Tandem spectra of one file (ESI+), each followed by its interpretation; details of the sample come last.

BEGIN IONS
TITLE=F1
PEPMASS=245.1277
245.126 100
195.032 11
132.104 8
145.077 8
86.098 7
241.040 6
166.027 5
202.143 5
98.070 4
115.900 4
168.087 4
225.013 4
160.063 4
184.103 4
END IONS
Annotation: Best ion formula, uncertain: C14H17N2O2+. Eluted at 2.7 min.

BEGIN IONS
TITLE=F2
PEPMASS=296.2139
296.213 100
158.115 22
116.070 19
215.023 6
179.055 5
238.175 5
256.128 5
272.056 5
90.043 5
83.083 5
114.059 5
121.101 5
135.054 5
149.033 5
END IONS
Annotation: Small ions: 121.101 C9H13+. Eluted at 2.8 min.

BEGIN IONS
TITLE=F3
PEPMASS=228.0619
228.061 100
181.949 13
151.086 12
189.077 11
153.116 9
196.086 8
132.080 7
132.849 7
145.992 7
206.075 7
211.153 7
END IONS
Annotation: Ion formula C11H11NNaO3+; adduct and structure open. This ion alone may not settle the call. Eluted at 3.0 min.

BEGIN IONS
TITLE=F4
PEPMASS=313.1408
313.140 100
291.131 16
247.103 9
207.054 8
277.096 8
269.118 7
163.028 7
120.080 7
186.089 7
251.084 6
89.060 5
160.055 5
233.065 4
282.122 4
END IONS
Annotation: Small ions: 89.060 C4H9O2+. Eluted at 3.0 min.

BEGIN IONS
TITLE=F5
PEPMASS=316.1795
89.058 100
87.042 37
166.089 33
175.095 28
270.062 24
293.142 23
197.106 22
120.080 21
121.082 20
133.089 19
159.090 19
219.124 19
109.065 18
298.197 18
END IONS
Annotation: Small ions: 120.080 C8H10N+, 109.065 C7H9O+, 89.058 C4H9O2+. Eluted at 3.1 min.

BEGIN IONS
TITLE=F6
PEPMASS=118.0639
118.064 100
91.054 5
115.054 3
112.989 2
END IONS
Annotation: Best ion formula, uncertain: C8H8N+. A better scan would help confirm this. Confidence 0.89. Eluted at 3.1 min.
Assigned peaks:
- 91.054 C7H7+
- 118.064 precursor

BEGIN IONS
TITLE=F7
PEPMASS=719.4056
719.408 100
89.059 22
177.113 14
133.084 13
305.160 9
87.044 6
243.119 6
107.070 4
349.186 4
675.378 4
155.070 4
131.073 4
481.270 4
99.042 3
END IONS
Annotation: Small ions: 89.059 C4H9O2+, 87.044 C4H7O2+. Eluted at 3.2 min.

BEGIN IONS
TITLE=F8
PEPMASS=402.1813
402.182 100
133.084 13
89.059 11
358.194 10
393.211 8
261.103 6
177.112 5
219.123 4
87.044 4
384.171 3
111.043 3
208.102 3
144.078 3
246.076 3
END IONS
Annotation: [M+H]+ of C21H24FN3O4; best candidate, uncertain: moxifloxacin, COc1c(N2CC3CCCNC3C2)c(F)cc2c(=O)c(C(=O)O)cn(C3CC3)c12. Class: Quinolines and derivatives. Confidence 0.53. Eluted at 3.3 min.
Assigned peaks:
- 87.044 C4H7O2+
- 111.043 C6H7O2+
- 246.076 C13H12NO4+
- 261.103 C14H14FN2O2+
- 384.171 C21H23FN3O3+
- 402.182 precursor
Ranked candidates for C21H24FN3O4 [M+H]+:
- 0.53 moxifloxacin, COc1c(N2CC3CCCNC3C2)c(F)cc2c(=O)c(C(=O)O)cn(C3CC3)c12
- 0.47 none of these

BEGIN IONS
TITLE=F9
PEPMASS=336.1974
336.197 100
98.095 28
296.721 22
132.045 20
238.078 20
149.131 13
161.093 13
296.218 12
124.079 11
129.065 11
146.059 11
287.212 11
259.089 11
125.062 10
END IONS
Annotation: Small ions: 149.131 C11H17+, 98.095 C6H12N+. Eluted at 3.4 min.

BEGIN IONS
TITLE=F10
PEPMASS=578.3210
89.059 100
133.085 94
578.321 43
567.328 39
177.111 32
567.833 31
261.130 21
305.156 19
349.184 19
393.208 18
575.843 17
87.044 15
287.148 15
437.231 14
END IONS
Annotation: Small ions: 89.059 C4H9O2+, 87.044 C4H7O2+. Eluted at 3.4 min.

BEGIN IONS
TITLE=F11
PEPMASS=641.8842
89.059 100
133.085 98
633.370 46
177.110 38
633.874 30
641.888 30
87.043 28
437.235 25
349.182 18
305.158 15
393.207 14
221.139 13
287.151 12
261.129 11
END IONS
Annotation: Small ions: 89.059 C4H9O2+, 87.043 C4H7O2+. Eluted at 3.5 min.

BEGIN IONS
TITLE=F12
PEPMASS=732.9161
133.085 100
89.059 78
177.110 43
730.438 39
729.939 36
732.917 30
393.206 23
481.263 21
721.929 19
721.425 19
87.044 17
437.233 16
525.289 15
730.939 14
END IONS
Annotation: Small ions: 89.059 C4H9O2+, 87.044 C4H7O2+. Eluted at 3.7 min.

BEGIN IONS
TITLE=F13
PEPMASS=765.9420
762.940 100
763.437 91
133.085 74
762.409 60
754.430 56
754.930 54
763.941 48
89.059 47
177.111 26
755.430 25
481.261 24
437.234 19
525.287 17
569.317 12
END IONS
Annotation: Small ions: 89.059 C4H9O2+. Eluted at 3.7 min.

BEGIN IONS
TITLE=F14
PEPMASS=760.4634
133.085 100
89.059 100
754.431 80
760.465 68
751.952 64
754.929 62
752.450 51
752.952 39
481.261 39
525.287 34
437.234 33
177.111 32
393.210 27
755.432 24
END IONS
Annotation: Small ions: 89.059 C4H9O2+. Eluted at 3.7 min.

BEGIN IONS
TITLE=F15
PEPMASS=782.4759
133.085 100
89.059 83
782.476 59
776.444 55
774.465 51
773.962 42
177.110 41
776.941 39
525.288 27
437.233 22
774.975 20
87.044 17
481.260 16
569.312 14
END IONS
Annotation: Small ions: 89.059 C4H9O2+, 87.044 C4H7O2+. Eluted at 3.7 min.

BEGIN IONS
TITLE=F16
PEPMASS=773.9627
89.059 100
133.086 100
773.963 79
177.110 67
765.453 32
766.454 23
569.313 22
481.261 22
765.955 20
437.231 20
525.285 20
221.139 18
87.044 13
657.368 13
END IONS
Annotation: Small ions: 89.059 C4H9O2+, 87.044 C4H7O2+. Eluted at 3.7 min.

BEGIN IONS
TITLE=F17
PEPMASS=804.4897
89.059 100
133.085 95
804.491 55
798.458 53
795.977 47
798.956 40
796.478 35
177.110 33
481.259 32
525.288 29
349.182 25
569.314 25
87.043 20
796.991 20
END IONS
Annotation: Small ions: 89.059 C4H9O2+, 87.043 C4H7O2+. Eluted at 3.7 min.

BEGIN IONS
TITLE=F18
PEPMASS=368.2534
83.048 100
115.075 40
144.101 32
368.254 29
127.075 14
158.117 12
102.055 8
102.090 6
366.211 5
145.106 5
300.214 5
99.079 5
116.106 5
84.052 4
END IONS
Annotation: Tentative formulas, best first: C19H34N3O4+ (score 0.43, explains 77%). Small ions: 115.075 C6H11O2+, 102.055 C4H8NO2+. Eluted at 3.8 min.

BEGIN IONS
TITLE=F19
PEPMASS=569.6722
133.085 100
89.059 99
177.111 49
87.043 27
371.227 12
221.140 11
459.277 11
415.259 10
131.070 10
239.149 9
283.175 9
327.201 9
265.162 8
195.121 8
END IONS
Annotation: Small ions: 89.059 C4H9O2+, 87.043 C4H7O2+. Eluted at 3.8 min.

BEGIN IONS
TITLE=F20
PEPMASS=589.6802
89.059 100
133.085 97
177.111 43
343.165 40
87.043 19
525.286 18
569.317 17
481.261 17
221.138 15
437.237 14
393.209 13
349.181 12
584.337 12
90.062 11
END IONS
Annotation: Small ions: 89.059 C4H9O2+, 87.043 C4H7O2+. Eluted at 3.8 min.

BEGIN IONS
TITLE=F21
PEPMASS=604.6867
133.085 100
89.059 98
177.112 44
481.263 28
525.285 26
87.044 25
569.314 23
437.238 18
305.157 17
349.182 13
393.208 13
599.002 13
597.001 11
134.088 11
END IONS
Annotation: Small ions: 89.059 C4H9O2+, 87.044 C4H7O2+. Eluted at 3.8 min.

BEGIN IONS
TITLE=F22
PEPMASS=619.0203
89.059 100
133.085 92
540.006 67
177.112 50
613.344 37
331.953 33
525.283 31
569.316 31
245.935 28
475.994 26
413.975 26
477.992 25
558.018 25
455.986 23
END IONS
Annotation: Small ions: 89.059 C4H9O2+. Eluted at 3.8 min.

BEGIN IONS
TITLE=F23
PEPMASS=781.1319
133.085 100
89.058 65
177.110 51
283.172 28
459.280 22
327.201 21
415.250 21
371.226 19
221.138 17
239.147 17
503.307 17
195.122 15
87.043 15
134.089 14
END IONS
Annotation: Small ions: 89.058 C4H9O2+, 87.043 C4H7O2+. Eluted at 3.9 min.

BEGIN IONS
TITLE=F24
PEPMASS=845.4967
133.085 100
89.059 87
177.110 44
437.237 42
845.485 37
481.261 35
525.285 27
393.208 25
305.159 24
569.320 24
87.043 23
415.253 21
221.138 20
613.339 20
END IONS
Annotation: Small ions: 89.059 C4H9O2+, 87.043 C4H7O2+. Eluted at 3.9 min.

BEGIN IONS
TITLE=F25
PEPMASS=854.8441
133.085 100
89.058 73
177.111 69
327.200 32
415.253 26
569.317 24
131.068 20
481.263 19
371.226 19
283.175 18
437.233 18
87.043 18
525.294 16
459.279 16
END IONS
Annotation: Small ions: 89.058 C4H9O2+, 87.043 C4H7O2+. Eluted at 3.9 min.

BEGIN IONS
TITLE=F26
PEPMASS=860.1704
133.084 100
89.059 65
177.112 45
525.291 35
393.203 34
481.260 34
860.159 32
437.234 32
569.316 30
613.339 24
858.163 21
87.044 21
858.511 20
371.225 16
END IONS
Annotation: Small ions: 89.059 C4H9O2+, 87.044 C4H7O2+. Eluted at 3.9 min.

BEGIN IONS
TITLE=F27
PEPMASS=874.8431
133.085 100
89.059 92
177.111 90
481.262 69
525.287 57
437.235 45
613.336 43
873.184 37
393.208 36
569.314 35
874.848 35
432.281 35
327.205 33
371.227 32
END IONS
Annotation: Small ions: 89.059 C4H9O2+. Eluted at 3.9 min.

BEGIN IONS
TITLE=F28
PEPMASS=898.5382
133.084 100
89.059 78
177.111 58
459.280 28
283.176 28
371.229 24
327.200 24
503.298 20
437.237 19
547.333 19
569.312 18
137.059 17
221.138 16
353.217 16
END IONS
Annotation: Small ions: 89.059 C4H9O2+. Eluted at 4.0 min.

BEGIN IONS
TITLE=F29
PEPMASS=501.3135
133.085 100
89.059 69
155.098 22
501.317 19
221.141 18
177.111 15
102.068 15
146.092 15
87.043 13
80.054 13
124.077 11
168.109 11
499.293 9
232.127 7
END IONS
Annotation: Small ions: 89.059 C4H9O2+, 87.043 C4H7O2+. Eluted at 4.1 min.

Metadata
Organism or sample type: Homo sapiens
Acquired on: maXis
Study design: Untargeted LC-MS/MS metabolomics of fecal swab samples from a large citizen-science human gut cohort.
Material: feces
Clinical group: unhealthy (not otherwise specified)
Extract: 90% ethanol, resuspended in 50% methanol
Dataset: AmericanGut3K dataset
Keywords: Fecal
